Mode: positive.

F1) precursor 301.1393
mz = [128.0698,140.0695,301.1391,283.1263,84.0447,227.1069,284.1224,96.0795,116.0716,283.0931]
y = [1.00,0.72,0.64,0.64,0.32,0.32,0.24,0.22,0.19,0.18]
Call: Likely formula C13H20N2O6 ([M+H]+, ion C13H21N2O6+). Observed at 32 s.

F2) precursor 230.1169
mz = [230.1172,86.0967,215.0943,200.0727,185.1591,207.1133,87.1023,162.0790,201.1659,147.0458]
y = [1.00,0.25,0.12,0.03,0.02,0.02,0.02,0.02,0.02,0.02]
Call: Best ion formula, uncertain: C14H16NO2+. A better scan would help confirm this. Observed at 46 s.

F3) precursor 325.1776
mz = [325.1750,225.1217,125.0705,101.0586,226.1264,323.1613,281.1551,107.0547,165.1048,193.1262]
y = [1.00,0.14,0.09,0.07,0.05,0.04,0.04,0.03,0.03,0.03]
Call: Not annotated. Observed at 76 s.

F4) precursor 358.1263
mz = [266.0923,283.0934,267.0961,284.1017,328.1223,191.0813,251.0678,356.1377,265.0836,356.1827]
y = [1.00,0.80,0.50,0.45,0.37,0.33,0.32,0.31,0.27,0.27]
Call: Losses from the precursor: C2H5NO2 to 283.0934. Observed at 143 s.

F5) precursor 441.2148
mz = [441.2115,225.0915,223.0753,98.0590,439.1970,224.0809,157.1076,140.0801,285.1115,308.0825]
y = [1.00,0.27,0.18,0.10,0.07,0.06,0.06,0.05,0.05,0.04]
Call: Fragments with one fitting formula: 157.1076 C6H13N4O+. Observed at 154 s.

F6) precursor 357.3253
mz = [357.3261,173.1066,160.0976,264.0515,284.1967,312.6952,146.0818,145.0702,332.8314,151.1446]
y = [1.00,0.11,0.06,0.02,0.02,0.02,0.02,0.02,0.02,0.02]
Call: Best ion formula, uncertain: C24H41N2+. Observed at 346 s.

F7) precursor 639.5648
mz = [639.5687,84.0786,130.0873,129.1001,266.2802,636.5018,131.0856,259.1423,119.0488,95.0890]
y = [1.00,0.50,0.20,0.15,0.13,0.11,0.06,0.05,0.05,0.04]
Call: The ion is C38H75N2O5+. A better scan would help confirm this. Observed at 455 s.

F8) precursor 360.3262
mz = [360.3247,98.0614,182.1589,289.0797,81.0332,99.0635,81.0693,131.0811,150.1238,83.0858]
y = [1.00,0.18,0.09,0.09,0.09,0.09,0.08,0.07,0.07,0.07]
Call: Best ion formula, uncertain: C24H42NO+. Observed at 467 s.

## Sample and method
Species: Homo sapiens
MS platform: maXis
Method: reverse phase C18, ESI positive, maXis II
Extract: methanol-water (1:1)
Material: feces
Clinical group: healthy
Study: twin study
Tags: fecal, NAFLD, twins
Repository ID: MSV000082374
